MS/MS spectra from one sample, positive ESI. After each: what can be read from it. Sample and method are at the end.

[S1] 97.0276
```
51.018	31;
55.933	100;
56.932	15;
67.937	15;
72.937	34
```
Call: Ion formula probably C5H5O2+. Much of the strong signal is not assigned to this ion. Eluted at 0.5 min.

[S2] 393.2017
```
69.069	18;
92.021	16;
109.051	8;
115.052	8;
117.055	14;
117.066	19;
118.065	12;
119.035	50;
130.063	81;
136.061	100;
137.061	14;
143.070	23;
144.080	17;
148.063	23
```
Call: Low-mass fragments fit 144.080 C10H10N+, 118.065 C8H8N+, 69.069 C5H9+. Eluted at 1.5 min.

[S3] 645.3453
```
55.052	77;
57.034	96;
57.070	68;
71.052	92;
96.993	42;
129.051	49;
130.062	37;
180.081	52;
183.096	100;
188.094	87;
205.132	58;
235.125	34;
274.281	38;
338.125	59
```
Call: Low-mass fragments fit 57.070 C4H9+, 57.034 C3H5O+. Eluted at 2.1 min.

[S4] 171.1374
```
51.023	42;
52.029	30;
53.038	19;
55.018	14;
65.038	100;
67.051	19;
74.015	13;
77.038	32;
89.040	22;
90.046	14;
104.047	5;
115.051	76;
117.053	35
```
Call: Ion C10H19O2+, likely [M+H]+ of C10H18O2; structure open. Eluted at 2.2 min.

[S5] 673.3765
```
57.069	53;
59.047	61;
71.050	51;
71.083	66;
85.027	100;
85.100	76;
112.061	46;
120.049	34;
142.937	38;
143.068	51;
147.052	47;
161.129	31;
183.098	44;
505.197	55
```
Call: Low-mass fragments fit 85.100 C6H13+, 57.069 C4H9+. Eluted at 2.3 min.

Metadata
Sample origin: Antarctic bacteria
Instrument: Agilent QTOF
Study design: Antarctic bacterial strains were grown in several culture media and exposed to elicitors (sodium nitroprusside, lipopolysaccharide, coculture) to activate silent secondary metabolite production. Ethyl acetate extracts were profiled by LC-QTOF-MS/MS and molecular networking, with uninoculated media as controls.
Medium: M2
Data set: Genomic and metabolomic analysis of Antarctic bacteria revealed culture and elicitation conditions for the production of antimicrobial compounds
